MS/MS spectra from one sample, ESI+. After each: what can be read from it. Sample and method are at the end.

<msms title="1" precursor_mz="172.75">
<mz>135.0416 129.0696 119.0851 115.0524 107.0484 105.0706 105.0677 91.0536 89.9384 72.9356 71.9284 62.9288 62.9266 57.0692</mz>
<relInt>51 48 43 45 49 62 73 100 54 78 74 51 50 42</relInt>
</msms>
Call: No formula scored well. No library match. Retention 25.3 min.

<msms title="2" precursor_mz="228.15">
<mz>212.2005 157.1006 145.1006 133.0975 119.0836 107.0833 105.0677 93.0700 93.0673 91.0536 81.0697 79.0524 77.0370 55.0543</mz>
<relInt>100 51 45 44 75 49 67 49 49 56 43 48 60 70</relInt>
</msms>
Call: Fragments with one fitting formula: 93.0700 C7H9+, 81.0697 C6H9+, 55.0543 C4H7+. No formula scored well. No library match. Retention 25.3 min.

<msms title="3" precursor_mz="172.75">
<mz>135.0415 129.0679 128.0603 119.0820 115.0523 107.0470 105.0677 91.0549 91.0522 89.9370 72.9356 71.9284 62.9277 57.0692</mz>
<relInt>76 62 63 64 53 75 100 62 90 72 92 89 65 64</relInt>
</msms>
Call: No formula scored well. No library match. Retention 25.3 min.

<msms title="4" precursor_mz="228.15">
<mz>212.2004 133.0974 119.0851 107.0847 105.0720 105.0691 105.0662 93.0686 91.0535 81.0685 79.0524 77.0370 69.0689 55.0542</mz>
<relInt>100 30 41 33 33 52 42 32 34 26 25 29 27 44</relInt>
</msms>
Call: Fragments with one fitting formula: 55.0542 C4H7+. No formula scored well. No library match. Retention 25.3 min.

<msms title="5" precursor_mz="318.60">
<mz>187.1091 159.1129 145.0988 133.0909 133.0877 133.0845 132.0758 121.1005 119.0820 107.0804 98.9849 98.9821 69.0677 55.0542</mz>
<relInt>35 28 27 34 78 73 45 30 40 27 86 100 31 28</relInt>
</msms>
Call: Fragments with one fitting formula: 55.0542 C4H7+. No formula scored well. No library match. Retention 25.3 min.

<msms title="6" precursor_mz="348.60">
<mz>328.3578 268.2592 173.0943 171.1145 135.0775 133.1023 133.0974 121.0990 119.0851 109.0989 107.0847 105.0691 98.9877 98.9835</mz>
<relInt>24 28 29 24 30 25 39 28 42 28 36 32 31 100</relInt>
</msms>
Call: No formula scored well. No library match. Retention 25.3 min.

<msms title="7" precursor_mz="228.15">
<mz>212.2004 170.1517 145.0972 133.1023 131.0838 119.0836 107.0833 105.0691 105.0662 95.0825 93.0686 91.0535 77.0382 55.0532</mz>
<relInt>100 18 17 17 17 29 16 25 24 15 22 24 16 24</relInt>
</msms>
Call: Fragments with one fitting formula: 77.0382 C6H5+. No formula scored well. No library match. Retention 25.4 min.

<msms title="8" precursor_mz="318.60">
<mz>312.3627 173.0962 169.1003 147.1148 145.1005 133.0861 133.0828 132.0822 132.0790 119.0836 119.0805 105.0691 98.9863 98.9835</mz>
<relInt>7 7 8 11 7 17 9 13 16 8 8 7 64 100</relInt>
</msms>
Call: No formula scored well. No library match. Retention 25.4 min.

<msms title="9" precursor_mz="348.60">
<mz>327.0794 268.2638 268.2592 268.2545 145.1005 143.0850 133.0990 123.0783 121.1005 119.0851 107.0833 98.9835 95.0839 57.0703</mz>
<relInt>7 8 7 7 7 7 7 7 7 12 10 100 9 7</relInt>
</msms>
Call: Fragments with one fitting formula: 57.0703 C4H9+. No formula scored well. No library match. Retention 25.4 min.

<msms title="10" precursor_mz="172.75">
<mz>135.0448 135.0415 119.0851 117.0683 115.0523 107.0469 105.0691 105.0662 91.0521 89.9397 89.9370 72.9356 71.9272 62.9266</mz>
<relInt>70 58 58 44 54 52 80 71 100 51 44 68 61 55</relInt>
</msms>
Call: No formula scored well. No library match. Retention 25.4 min.

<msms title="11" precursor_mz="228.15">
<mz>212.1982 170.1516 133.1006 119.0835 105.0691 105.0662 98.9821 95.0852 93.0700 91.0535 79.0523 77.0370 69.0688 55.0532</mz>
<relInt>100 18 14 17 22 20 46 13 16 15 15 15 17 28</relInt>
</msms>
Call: Fragments with one fitting formula: 95.0852 C7H11+, 93.0700 C7H9+. No formula scored well. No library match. Retention 25.4 min.

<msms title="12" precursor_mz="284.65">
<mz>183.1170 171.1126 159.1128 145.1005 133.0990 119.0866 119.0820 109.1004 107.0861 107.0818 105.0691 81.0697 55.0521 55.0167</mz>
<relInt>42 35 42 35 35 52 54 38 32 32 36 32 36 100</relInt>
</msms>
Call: Fragments with one fitting formula: 81.0697 C6H9+. No formula scored well. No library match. Retention 25.4 min.

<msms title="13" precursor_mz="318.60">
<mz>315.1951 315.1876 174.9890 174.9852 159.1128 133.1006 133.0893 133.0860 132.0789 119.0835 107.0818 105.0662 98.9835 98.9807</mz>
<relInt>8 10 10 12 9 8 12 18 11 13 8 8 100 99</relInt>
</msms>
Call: Fragments with one fitting formula: 107.0818 C3H11N2O2+, 105.0662 C3H9N2O2+. No formula scored well. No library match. Retention 25.4 min.

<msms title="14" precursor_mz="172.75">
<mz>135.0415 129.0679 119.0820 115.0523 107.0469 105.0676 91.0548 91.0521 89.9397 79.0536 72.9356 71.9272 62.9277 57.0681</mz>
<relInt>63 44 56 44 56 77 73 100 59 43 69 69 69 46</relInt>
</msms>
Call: No formula scored well. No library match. Retention 25.4 min.

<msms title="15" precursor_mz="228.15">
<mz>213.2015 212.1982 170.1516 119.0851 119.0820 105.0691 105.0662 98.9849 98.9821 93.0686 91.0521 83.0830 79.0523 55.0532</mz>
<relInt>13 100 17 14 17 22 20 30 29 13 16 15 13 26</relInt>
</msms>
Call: No formula scored well. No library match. Retention 25.4 min.

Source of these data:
Organism listed for the study: Water
Study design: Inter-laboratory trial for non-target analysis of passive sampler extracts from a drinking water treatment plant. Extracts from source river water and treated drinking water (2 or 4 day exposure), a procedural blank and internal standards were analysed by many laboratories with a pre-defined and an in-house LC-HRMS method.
Method: in-house method, reversed-phase LC-HRMS
Material: drinking water passive sampler extract
